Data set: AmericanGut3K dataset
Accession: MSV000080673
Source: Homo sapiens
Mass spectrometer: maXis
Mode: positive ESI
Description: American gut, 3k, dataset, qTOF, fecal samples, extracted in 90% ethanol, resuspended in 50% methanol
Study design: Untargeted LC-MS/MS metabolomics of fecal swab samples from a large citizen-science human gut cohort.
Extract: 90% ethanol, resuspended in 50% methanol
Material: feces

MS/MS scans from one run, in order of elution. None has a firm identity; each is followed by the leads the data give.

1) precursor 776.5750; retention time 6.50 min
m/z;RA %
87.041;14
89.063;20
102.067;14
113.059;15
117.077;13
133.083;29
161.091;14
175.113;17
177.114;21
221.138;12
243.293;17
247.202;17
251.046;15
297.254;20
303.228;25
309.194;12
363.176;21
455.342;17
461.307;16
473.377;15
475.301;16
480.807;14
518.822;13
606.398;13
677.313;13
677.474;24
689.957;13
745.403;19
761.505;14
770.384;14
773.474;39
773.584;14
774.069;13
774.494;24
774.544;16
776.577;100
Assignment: Ion formula probably C38H82NO14+. This scan alone may not settle the call.

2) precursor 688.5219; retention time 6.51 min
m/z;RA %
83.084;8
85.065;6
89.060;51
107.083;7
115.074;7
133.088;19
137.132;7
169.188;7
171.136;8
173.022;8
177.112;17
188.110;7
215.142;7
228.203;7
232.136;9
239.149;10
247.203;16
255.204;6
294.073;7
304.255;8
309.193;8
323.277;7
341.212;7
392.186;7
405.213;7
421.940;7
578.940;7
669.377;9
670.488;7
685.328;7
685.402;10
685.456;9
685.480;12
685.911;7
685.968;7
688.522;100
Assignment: Ion formula probably C34H74NO12+.

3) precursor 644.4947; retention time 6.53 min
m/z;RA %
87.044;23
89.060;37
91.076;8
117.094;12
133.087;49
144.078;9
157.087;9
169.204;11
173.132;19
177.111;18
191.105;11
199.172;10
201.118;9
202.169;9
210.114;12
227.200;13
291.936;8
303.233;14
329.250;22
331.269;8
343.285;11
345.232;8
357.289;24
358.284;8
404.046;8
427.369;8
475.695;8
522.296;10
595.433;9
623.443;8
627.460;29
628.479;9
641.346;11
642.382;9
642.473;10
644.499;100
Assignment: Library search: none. No formula scored well. Low-mass fragments fit 173.132 C13H17+, 89.060 C4H9O2+, 87.044 C4H7O2+. Possible markers: 89.060 (polyethylene glycol unit).

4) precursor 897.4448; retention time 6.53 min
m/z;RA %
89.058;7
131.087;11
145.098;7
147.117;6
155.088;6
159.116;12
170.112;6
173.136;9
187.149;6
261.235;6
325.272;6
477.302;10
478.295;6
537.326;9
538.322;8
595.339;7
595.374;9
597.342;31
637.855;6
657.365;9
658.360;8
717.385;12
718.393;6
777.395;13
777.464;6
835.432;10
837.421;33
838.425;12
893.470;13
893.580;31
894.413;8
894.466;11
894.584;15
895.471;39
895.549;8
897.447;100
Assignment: Ion formula probably C43H70NaO18+. This scan alone may not settle the call.

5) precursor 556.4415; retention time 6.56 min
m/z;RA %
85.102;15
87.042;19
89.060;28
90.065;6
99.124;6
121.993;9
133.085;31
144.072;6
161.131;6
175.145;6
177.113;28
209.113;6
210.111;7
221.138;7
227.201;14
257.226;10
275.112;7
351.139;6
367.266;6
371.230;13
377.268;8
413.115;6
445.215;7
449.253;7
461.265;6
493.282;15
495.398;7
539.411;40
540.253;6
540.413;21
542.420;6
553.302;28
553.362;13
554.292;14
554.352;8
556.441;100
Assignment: C28H62NO9+; most likely C28H58O9 as [M+NH4]+. No structure assigned.

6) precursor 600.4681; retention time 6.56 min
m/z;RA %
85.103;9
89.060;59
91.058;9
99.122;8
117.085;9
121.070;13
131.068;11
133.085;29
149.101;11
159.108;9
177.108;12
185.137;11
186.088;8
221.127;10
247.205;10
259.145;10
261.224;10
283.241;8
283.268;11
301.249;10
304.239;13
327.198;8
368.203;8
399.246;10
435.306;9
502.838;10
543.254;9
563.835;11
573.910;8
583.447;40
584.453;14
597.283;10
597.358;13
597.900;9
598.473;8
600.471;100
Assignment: [M+NH4]+ of C30H62O10; a weak lead is Polidocanol, CCCCCCCCCCCCOCCOCCOCCOCCOCCOCCOCCOCCOCCO or something close to it.

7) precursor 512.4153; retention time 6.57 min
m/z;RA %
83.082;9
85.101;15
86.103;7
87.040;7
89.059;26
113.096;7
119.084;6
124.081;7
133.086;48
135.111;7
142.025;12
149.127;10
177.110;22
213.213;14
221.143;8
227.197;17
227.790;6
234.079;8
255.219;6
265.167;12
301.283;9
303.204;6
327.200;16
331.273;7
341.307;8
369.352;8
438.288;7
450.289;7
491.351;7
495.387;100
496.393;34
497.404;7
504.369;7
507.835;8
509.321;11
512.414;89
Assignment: C26H58NO8+; most likely C26H54O8 as [M+NH4]+. No structure assigned.
Fragment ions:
512.414 C26H58NO8+ (precursor)
495.387 C26H55O8+
327.200 C14H31O8+
142.025 C6H6O4+•
119.084 C9H11+
113.096 C7H13O+
89.059 C4H9O2+
85.101 C6H13+
Ranked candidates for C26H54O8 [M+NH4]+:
Dodecylheptaglycol, CCCCCCCCCCCCOCCOCCOCCOCCOCCOCCOCCO, p=0.38
none of these, p=0.62

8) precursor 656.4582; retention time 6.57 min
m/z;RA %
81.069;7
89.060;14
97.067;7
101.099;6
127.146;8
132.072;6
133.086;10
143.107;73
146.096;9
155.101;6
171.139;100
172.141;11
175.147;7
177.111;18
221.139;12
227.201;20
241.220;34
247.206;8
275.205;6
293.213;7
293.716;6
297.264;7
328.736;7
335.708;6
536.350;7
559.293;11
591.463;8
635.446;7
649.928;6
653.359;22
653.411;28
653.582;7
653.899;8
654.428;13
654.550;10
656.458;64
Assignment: Composition C32H66NO12+; not identified further. This scan alone may not settle the call.

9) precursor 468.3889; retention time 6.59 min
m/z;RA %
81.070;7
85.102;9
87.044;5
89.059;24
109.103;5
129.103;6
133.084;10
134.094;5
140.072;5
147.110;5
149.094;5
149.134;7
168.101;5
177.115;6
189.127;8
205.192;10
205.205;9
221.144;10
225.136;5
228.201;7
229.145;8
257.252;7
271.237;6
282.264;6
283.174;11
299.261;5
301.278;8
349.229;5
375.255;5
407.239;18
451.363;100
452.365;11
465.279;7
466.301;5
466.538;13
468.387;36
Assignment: C24H54NO7+; most likely C24H50O7 as [M+NH4]+. No structure assigned. This scan alone may not settle the call.
Fragment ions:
468.387 C24H54NO7+ (precursor)
451.363 C24H51O7+
283.174 C12H27O7+
189.127 C13H17O+
168.101 C9H14NO2+
87.044 C4H7O2+
85.102 C6H13+
81.070 C6H9+
Ranked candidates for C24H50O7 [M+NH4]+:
Hexaethylene glycol monododecyl ether, CCCCCCCCCCCCOCCOCCOCCOCCOCCOCCO, p=0.27
none of these, p=0.73

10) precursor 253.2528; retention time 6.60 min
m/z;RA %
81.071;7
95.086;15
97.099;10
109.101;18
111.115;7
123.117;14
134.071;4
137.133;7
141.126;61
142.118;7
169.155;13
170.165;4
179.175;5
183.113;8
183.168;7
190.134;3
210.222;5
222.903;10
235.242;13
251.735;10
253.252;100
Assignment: Ion formula probably C17H33O+.
Fragment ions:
253.252 C17H33O+ (precursor)
235.242 C17H31+
141.126 C9H17O+
137.133 C10H17+
123.117 C9H15+
109.101 C8H13+
95.086 C7H11+

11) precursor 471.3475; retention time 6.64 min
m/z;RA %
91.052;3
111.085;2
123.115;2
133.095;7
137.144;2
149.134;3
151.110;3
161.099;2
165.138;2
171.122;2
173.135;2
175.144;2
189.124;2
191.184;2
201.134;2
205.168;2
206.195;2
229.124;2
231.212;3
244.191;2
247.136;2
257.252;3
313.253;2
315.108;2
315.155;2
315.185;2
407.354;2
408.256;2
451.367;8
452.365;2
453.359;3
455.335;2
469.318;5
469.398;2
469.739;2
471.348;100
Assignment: Ion formula probably C30H47O4+. This scan alone may not settle the call.

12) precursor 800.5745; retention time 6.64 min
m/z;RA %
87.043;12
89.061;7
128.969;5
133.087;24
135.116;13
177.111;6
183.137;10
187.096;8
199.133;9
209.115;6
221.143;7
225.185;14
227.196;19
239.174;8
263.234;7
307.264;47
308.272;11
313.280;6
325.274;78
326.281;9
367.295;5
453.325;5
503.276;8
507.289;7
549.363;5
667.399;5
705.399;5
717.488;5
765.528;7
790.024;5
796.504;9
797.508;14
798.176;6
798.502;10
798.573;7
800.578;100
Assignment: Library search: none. No formula scored well. Low-mass fragments fit 135.116 C10H15+, 87.043 C4H7O2+.

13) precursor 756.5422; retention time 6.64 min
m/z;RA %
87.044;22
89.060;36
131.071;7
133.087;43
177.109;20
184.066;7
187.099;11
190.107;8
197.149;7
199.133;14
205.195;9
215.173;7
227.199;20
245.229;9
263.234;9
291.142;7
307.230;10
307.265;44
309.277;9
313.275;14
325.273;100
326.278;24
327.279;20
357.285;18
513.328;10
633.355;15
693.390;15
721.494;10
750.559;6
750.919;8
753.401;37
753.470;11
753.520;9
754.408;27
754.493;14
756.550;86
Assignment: Ion formula probably C38H78NO13+. This scan alone may not settle the call.

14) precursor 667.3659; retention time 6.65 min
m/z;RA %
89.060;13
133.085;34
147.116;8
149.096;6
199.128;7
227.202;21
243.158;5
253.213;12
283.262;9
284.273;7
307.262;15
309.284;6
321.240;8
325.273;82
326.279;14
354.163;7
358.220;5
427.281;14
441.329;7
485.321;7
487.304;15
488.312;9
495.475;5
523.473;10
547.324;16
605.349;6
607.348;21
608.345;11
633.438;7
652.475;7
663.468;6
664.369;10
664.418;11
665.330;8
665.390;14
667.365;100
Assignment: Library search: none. No formula scored well. Mass differences fit C6H12O6 to 487.304. Low-mass fragments fit 147.116 C11H15+, 89.060 C4H9O2+. Possible markers: 89.060 (polyethylene glycol unit).

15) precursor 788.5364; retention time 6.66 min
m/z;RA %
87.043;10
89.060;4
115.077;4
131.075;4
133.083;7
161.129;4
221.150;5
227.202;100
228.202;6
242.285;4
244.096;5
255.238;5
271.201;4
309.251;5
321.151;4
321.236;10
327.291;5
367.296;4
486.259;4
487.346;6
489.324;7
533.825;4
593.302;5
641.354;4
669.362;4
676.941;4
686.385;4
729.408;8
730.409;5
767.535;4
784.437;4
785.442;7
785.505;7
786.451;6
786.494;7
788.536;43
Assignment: Composition C38H78NO15+; not identified further. This scan alone may not settle the call.

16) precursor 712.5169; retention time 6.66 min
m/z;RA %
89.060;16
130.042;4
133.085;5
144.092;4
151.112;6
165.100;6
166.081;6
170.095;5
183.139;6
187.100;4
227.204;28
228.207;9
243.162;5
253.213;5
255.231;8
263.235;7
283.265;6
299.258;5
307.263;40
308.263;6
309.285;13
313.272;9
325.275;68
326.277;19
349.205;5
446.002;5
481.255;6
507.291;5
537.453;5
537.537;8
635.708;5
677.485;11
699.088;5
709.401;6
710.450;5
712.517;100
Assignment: C36H74NO12+; most likely C36H70O12 as [M+NH4]+. No structure assigned. This scan alone may not settle the call.
Fragment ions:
712.517 C36H74NO12+ (precursor)
677.485 C36H69O11+
537.453 C33H61O5+
325.275 C20H37O3+
313.272 C19H37O3+
307.263 C20H35O2+
299.258 C18H35O3+
263.235 C18H31O+
255.231 C16H31O2+
170.095 C12H12N+
151.112 C10H15O+
89.060 C4H9O2+
